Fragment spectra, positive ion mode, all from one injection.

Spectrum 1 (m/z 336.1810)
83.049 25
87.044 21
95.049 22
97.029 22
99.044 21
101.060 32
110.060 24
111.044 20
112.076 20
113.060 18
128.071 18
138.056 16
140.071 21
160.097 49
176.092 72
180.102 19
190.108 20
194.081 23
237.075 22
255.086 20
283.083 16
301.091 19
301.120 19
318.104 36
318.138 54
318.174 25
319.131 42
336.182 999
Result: Tentative composition C18H26NO5+. This scan alone may not settle the call. RT = 65 s

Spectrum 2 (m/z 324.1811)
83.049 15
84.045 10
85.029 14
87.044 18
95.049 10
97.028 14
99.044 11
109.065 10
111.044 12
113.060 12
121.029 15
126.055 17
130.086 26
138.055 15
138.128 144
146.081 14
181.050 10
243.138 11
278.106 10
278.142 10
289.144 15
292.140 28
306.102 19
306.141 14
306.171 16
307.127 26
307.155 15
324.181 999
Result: Neutral losses: NH3 to 307.155, H2O to 306.171, H2O + NH3 to 289.144. Tentative composition C17H26NO5+. RT = 51 s

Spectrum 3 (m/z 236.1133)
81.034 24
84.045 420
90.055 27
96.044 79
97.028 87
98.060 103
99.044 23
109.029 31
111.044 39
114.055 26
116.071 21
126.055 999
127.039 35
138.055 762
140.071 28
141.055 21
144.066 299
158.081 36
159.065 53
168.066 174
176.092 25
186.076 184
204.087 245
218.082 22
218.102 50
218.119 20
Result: Neutral losses: CH4O to 204.087. [M+H]+ of C9H17NO6; probably Methyl 2-acetamido-2-deoxy-glucopyranoside, COC1OC(CO)C(O)C(O)C1NC(C)=O or a near isomer. Class: Organooxygen compounds. RT = 53 s.
Possible structures for C9H17NO6 [M+H]+ (probability): Methyl 2-acetamido-2-deoxy-glucopyranoside, COC1OC(CO)C(O)C(O)C1NC(C)=O (0.29) | COC1OC(CO)C(O)C(NC(C)=O)C1O (0.04) | COC1OC(C(O)CO)C(O)C1NC(C)=O (0.03) | none of these (0.64)

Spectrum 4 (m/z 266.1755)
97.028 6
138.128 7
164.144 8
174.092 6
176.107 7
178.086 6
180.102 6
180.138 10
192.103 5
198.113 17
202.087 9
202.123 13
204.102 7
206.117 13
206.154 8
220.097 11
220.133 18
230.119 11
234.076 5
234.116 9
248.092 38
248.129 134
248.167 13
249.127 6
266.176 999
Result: Neutral losses: C2H6O to 220.133, C5H8 to 198.113. Ion formula C15H24NO3+; adduct and structure open. This scan alone may not settle the call. RT = 47 s

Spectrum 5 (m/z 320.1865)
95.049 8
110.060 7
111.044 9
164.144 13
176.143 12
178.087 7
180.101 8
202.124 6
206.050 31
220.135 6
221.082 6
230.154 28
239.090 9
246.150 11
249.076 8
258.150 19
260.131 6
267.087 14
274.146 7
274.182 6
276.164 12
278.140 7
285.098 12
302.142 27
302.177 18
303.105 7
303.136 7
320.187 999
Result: Neutral losses: H2O to 302.177, C3H6 to 278.140, CH2O2 to 274.182. Tentative composition C18H26NO4+. RT = 47 s

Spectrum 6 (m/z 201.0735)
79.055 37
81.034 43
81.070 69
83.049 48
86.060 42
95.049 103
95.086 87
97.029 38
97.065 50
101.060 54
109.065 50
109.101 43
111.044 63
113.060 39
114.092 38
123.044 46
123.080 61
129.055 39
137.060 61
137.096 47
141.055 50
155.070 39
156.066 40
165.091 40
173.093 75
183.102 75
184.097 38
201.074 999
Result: Ion C7H14NaO5+, likely [M+Na]+ of C7H14O5; structure open. RT = 56 s

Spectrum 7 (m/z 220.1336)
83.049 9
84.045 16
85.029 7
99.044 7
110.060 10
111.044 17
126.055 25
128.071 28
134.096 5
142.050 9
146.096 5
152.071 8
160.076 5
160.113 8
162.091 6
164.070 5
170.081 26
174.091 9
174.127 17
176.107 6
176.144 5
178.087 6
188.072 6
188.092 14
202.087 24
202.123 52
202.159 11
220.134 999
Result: Neutral losses: H2O to 202.123, CH2O2 to 174.127, C2H6O to 174.091, C2H4O2 to 160.113. Ion C13H18NO2+, likely [M+H]+ of C13H17NO2; structure open. RT = 45 s

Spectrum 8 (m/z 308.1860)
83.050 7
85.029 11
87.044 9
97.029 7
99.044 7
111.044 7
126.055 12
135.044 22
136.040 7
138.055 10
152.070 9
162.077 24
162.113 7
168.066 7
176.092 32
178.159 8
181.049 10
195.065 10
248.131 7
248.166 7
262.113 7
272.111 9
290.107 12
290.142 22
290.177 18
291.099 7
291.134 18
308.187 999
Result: Neutral losses: C2H4O2 to 248.166. Ion formula C17H26NO4+; adduct and structure open. This scan alone may not settle the call. RT = 50 s

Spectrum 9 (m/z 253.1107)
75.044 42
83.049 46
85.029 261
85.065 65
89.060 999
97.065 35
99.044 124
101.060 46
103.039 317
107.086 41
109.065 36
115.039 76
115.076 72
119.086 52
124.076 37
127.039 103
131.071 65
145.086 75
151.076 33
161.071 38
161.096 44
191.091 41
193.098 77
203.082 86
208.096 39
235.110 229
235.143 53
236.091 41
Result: Low-mass fragments fit 145.086 C7H13O3+, 131.071 C6H11O3+, 115.076 C6H11O2+, 103.039 C4H7O3+, 89.060 C4H9O2+. Tentative formulas, best first: C10H21O5S+ (score 0.12, explains 74%). RT = 58 s

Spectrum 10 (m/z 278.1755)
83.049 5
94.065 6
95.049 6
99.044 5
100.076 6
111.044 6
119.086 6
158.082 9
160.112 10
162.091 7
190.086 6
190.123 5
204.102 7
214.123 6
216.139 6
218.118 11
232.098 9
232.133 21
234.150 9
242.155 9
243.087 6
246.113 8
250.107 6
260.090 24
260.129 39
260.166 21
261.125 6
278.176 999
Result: Neutral losses: H2O to 260.166, 2 H2O to 242.155, C2H6O to 232.133. Tentative composition C16H24NO3+. RT = 50 s

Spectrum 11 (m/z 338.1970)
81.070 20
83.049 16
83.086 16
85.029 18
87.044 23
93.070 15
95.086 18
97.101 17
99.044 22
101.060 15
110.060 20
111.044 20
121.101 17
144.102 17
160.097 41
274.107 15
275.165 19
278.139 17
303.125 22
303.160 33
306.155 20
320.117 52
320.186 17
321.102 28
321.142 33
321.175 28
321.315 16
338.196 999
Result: Neutral losses: H2O to 320.186, H2O + NH3 to 303.160. Tentative composition C18H28NO5+. This scan alone may not settle the call. RT = 52 s

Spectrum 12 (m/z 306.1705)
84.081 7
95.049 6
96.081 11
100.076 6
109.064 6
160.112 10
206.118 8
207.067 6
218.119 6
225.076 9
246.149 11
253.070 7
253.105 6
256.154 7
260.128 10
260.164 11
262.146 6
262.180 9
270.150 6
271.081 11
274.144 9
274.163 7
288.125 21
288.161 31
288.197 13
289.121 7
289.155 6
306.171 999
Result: Neutral losses: H2O to 288.161, CH2O2 to 260.164, C2H4O2 to 246.149, C6H10O4 to 160.112. Ion formula C17H24NO4+; adduct and structure open. RT = 45 s

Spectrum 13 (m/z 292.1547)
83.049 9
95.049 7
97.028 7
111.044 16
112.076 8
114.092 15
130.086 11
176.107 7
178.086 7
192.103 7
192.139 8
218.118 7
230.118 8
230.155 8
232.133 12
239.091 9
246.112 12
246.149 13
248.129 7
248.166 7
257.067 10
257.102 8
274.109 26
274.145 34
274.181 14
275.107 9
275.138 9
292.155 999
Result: Neutral losses: H2O to 274.145, CH2O2 to 246.149, C2H4O2 to 232.133. Assigned ions: 114.092 C6H12NO+, 111.044 C6H7O2+. Ion formula C16H22NO4+; adduct and structure open. RT = 48 s

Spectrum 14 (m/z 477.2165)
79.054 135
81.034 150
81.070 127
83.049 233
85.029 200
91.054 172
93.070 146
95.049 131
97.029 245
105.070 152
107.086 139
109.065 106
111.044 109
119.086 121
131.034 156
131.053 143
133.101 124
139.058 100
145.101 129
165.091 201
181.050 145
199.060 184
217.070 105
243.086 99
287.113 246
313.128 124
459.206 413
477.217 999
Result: Neutral losses: H2O to 459.206. Low-mass fragments fit 131.034 C5H7O4+, 97.029 C5H5O2+, 91.054 C7H7+, 85.029 C4H5O2+, 83.049 C5H7O+. Tentative formulas, best first: C22H37O9S+ (score 0.17, explains 100%); C17H34N4NaO10+ (score 0.10, explains 95%). RT = 57 s

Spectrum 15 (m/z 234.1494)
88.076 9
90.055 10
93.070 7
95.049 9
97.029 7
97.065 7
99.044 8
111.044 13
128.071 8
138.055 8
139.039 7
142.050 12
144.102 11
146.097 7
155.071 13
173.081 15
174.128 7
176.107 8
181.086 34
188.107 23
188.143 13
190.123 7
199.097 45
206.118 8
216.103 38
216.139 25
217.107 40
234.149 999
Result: Neutral losses: H2O to 216.139, C2H4 to 206.118, CH2O2 to 188.143, C2H6O to 188.107. Tentative composition C14H20NO2+. This scan alone may not settle the call. RT = 51 s

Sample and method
Source given for the study: environmental samples
Mass spectrometer: Q Exactive
Study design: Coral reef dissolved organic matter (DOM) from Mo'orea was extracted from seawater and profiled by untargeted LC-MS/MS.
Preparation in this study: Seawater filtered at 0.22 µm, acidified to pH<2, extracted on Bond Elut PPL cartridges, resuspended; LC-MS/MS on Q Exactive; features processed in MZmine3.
Material: seawater DOM (PPL extract)
Method: Q Exactive LC-MS/MS, PPL extract
Setting: coral reef, Mo'orea
Title: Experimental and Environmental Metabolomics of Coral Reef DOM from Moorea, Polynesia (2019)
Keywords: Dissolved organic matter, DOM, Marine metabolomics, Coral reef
